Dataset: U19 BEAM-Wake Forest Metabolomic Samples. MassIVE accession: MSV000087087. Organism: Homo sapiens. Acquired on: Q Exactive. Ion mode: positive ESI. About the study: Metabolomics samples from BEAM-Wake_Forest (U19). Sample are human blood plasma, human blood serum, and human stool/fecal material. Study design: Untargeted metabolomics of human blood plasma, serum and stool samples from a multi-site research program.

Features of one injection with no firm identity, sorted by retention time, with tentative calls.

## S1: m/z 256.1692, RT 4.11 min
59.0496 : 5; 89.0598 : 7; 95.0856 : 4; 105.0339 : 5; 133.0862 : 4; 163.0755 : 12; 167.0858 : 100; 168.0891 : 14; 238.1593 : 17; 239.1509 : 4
Best ion formula, uncertain: C17H22NO+. Estimated probability 0.89.
Annotated peaks: 238.1593 C17H20N+ (loss of H2O); 167.0858 C13H11+ (loss of C4H11NO); 105.0339 C7H5O+; 59.0496 C3H7O+

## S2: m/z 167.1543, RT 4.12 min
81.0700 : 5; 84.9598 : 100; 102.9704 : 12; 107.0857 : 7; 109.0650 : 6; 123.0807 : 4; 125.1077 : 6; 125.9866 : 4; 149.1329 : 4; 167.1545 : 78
Best ion formula, uncertain: C10H19N2+. This spectrum alone may not be enough to confirm it. Much of the strong signal is not assigned to this ion.

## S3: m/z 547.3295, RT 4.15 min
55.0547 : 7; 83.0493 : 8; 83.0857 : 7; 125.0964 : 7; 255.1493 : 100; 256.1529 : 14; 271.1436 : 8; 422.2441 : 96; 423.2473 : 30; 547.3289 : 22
Likely formula C32H42N4O4 ([M+H]+, ion C32H43N4O4+). This scan alone may not settle the call. Estimated probability 0.74.
Annotated peaks: 547.3289 precursor; 422.2441 C25H32N3O3+; 271.1436 C16H19N2O2+; 255.1493 C16H19N2O+; 125.0964 C8H13O+; 83.0857 C6H11+; 83.0493 C5H7O+; 55.0547 C4H7+

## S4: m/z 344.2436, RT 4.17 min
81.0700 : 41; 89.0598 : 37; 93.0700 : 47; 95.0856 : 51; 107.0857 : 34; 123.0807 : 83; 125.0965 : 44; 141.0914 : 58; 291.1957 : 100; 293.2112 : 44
Best ion formula, uncertain: C18H34NO5+. This ion alone may not settle the call. Estimated probability 0.72.
Annotated peaks: 291.1957 C18H27O3+ (loss of 2 H2O + NH3); 141.0914 C8H13O2+; 125.0965 C8H13O+; 123.0807 C8H11O+; 107.0857 C8H11+; 95.0856 C7H11+; 93.0700 C7H9+; 81.0700 C6H9+

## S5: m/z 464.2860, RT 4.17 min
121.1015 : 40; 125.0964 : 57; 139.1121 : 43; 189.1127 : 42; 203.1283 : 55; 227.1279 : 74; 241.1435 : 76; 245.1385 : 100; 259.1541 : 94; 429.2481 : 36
Best ion formula, uncertain: C22H42NO9+.
Annotated peaks: 429.2481 C22H37O8+ (loss of H2O + NH3); 259.1541 C13H23O5+; 245.1385 C12H21O5+; 241.1435 C13H21O4+; 227.1279 C12H19O4+; 203.1283 C10H19O4+; 189.1127 C9H17O4+; 139.1121 C9H15O+; 125.0964 C8H13O+; 121.1015 C9H13+

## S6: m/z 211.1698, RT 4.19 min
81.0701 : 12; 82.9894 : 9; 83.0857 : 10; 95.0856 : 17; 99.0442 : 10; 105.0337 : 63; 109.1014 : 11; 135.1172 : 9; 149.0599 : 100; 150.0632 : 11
Likely formula C13H22O2 ([M+H]+, ion C13H23O2+). Much of the strong signal is not assigned to this ion.

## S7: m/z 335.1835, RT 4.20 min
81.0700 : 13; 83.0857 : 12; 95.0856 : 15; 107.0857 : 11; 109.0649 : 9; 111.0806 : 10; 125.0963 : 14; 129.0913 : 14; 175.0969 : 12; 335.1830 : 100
Likely formula C17H28O5 ([M+Na]+, ion C17H28NaO5+). Estimated probability 0.78.
Annotated peaks: 335.1830 precursor; 175.0969 C8H15O4+; 129.0913 C7H13O2+; 125.0963 C8H13O+; 111.0806 C7H11O+; 109.0649 C7H9O+; 107.0857 C8H11+; 95.0856 C7H11+; 83.0857 C6H11+; 81.0700 C6H9+

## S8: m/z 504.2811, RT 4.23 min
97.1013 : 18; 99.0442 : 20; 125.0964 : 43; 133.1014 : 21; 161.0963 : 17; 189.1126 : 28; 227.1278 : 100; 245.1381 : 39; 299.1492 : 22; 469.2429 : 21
Ranked ion formulas (unconfirmed): C24H42NO10+ (score 0.82, explains 96%). If right, neutral C24H38O10, [M+NH4]+. Under C24H42NO10+: peaks explained: 469.2429 C24H37O9+, 299.1492 C15H23O6+, 245.1381 C12H21O5+, 227.1278 C12H19O4+, 189.1126 C9H17O4+, 161.0963 C11H13O+, 133.1014 C10H13+, 125.0964 C8H13O+, 99.0442 C5H7O2+, 97.1013 C7H13+.
